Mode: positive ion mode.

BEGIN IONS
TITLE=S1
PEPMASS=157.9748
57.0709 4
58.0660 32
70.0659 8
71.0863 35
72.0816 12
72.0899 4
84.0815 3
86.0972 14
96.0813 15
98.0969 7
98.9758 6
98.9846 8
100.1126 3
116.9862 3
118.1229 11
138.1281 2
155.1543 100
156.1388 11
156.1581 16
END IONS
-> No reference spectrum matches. No confident formula. The spectrum may be mixed. Eluted at 2.3 min. CE 30.

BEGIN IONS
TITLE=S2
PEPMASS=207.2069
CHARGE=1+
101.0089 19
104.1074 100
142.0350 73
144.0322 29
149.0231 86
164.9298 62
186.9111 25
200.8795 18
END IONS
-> Best ion formula, uncertain: C10H27N2O2+. Some main peaks are unassigned, so the spectrum may be mixed. Eluted at 2.3 min. CE 30.

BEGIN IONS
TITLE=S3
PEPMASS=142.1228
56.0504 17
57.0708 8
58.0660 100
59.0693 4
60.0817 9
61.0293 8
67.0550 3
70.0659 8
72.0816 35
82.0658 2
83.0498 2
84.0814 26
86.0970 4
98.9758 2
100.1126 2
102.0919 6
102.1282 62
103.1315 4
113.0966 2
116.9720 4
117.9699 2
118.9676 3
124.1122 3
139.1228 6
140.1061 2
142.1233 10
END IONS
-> C8H16NO+; most likely C8H15NO as [M+H]+. No structure assigned. The spectrum may be mixed. Eluted at 2.8 min. CE 30.
Fragment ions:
  142.1233 C8H16NO+ (precursor)
  102.0919 C5H12NO+
  86.0970 C5H12N+
  84.0814 C5H10N+
  72.0816 C4H10N+
  70.0659 C4H8N+
  60.0817 C3H10N+
  58.0660 C3H8N+
  57.0708 C4H9+
  56.0504 C3H6N+

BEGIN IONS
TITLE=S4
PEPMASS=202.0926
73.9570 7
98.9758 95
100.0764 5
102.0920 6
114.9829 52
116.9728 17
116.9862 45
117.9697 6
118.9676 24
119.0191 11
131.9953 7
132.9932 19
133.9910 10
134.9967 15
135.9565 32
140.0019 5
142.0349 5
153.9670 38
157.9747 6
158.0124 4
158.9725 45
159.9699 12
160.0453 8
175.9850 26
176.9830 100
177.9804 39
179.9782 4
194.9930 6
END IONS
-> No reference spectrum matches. No confident formula. The spectrum may be mixed. Eluted at 3.6 min. CE 30.

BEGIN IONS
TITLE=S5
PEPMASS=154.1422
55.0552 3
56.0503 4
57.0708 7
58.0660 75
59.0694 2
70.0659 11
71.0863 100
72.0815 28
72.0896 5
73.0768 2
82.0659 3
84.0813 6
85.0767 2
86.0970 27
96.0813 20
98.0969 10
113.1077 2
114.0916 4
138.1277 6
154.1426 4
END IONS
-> Ion formula C9H17N2+; adduct and structure open. What was isolated is the M+1 isotope of that ion. The spectrum may be mixed. Eluted at 3.6 min. CE 30.

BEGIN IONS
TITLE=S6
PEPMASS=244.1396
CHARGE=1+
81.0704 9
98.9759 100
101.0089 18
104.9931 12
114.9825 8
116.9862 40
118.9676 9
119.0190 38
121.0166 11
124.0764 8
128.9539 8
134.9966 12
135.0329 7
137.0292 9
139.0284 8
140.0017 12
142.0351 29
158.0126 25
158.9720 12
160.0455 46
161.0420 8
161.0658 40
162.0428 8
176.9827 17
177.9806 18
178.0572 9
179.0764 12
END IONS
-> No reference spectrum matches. No confident formula. Eluted at 3.5 min. CE 30.

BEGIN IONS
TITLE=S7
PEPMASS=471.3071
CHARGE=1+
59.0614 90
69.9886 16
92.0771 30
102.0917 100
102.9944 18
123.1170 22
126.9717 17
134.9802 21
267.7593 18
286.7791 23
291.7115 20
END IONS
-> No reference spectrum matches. No confident formula. Small ions: 123.1170 C9H15+, 102.0917 C5H12NO+. Eluted at 3.2 min. CE 30.

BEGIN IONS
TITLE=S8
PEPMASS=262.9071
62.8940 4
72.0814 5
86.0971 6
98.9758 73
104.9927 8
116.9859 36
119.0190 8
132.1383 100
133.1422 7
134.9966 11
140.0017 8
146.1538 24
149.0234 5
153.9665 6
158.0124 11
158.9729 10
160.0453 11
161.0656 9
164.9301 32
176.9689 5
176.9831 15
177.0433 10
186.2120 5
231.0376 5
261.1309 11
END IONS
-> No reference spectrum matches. No confident formula. Losses from the precursor: H3PO4 to 164.9301. The spectrum may be mixed. Eluted at 3.2 min. CE 30.

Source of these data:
Source: Homo sapiens
Acquired on: Thermo Q Exactive Orbitrap
Study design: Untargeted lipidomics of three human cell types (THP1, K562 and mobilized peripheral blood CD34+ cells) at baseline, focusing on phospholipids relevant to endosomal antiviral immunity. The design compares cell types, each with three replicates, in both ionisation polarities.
Strain: mobilized peripheral blood CD34+ cells
Material: cultured cells
Run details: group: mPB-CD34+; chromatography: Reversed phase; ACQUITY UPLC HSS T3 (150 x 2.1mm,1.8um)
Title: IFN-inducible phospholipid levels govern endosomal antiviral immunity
